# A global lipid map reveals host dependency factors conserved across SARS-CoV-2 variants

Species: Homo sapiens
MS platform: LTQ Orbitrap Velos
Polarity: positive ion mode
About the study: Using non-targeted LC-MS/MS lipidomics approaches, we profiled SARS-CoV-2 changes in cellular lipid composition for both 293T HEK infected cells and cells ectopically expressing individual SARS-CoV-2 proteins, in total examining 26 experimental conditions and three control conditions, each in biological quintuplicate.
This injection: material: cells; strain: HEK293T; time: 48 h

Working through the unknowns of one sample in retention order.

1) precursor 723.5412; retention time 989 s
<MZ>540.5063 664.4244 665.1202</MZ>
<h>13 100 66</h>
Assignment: The ion is C39H77N2NaO6P+. This scan alone may not settle the call. Some main peaks are unassigned, so the spectrum may be mixed.

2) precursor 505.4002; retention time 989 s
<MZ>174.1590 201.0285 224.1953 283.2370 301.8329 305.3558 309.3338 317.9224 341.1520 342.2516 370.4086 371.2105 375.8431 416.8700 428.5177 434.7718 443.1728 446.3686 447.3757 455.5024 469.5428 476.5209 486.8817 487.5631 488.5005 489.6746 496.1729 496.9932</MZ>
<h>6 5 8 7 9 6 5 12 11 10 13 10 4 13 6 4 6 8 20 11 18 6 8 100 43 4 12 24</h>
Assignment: Best ion formula, uncertain: C30H53N2O4+. This scan alone may not settle the call. Some main peaks are unassigned, so the spectrum may be mixed.

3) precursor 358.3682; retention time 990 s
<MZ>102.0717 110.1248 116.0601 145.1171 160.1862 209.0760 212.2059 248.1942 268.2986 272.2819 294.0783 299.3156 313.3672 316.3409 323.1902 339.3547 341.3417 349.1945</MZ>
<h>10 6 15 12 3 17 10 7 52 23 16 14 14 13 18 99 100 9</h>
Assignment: The ion is C22H48NO2+. Some main peaks are unassigned, so the spectrum may be mixed.

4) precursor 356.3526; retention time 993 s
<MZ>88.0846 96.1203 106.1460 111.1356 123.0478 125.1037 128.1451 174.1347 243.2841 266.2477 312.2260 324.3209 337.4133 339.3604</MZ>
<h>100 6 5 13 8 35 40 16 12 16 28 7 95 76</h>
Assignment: The ion is C22H46NO2+. Some main peaks are unassigned, so the spectrum may be mixed.

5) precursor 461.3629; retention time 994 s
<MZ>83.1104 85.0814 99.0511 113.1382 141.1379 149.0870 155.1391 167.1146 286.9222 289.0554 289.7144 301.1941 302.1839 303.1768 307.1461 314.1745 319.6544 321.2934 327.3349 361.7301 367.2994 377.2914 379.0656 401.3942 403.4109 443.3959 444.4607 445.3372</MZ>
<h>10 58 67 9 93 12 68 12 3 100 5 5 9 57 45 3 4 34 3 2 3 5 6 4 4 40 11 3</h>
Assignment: Best ion formula, uncertain: C29H49O4+. This scan alone may not settle the call. Some main peaks are unassigned, so the spectrum may be mixed.

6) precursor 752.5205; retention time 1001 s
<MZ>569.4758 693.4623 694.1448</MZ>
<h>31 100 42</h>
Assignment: Best ion formula, uncertain: C40H76NNaO8P+. This scan alone may not settle the call. Some main peaks are unassigned, so the spectrum may be mixed.

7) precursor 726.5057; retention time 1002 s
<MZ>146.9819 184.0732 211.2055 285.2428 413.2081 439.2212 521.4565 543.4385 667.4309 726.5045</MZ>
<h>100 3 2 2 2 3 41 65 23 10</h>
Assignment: Ion C38H74NNaO8P+, likely [M+Na]+ of C38H74NO8P; structure open. (p = 0.87).
Peak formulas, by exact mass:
726.5045 C38H74NNaO8P+ (precursor)
667.4309 C35H65NaO8P+ (loss of C3H9N)
543.4385 C33H60NaO4+
521.4565 C33H61O4+
146.9819 C2H5NaO4P+

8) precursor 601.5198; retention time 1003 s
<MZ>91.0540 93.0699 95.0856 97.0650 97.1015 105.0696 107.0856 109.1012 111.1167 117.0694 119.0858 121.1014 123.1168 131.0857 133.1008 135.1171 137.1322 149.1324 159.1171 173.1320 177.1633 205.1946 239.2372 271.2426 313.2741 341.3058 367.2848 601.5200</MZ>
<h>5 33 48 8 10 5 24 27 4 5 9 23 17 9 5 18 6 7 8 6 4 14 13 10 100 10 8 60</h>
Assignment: Best ion formula, uncertain: C39H69O4+.
Peak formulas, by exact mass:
601.5200 C39H69O4+ (precursor)
367.2848 C22H39O4+
341.3058 C21H41O3+
313.2741 C19H37O3+
271.2426 C20H31+
239.2372 C16H31O+
205.1946 C15H25+
177.1633 C13H21+
173.1320 C13H17+
159.1171 C12H15+
149.1324 C11H17+
137.1322 C10H17+
135.1171 C10H15+
133.1008 C10H13+
131.0857 C10H11+
123.1168 C9H15+
121.1014 C9H13+
119.0858 C9H11+
117.0694 C9H9+
111.1167 C8H15+
109.1012 C8H13+
107.0856 C8H11+
105.0696 C8H9+
97.1015 C7H13+
97.0650 C6H9O+
95.0856 C7H11+
93.0699 C7H9+
91.0540 C7H7+

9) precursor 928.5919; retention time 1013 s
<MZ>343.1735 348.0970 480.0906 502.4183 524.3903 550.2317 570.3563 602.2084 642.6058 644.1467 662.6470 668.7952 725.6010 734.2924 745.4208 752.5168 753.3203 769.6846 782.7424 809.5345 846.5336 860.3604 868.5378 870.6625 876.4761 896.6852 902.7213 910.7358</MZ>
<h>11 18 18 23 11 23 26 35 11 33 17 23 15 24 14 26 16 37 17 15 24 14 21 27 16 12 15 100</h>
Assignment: Best ion formula, uncertain: C49H87NO13P+. This scan alone may not settle the call.

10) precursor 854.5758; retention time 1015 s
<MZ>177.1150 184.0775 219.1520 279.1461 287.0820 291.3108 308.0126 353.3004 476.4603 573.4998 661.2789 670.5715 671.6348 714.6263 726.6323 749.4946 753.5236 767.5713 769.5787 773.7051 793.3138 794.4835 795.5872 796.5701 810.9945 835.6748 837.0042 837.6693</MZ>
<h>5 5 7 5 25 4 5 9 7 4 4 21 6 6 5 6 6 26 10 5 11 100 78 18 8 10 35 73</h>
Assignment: Best ion formula, uncertain: C43H85NO13P+.

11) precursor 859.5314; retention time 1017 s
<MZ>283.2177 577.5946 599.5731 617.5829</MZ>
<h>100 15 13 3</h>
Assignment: Best ion formula, uncertain: C43H81NaO13P+. This scan alone may not settle the call.

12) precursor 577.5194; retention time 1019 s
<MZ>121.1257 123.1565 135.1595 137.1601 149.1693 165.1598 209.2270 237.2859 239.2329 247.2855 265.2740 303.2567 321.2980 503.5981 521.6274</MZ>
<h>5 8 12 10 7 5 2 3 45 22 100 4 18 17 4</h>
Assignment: Best ion formula, uncertain: C37H69O4+. This scan alone may not settle the call. Some main peaks are unassigned, so the spectrum may be mixed.

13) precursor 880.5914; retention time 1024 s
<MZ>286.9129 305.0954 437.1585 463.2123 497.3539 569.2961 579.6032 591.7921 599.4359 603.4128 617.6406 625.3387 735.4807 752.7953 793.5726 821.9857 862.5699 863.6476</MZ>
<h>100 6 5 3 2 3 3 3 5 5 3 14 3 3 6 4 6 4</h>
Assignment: Best ion formula, uncertain: C45H87NO13P+. This scan alone may not settle the call. Some main peaks are unassigned, so the spectrum may be mixed.

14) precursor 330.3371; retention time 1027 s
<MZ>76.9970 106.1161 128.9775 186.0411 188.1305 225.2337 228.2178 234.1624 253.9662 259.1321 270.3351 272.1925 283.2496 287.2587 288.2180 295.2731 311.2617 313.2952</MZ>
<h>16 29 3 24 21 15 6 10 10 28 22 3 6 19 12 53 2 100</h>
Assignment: Best ion formula, uncertain: C20H44NO2+. Some main peaks are unassigned, so the spectrum may be mixed.

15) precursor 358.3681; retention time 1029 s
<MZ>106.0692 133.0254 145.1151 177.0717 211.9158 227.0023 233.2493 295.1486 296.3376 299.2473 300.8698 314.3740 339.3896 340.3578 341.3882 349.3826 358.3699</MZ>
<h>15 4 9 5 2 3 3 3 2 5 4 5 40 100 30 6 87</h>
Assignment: Best ion formula, uncertain: C22H48NO2+. (p = 0.88).
Peak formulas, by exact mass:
358.3699 C22H48NO2+ (precursor)
340.3578 C22H46NO+ (loss of H2O)
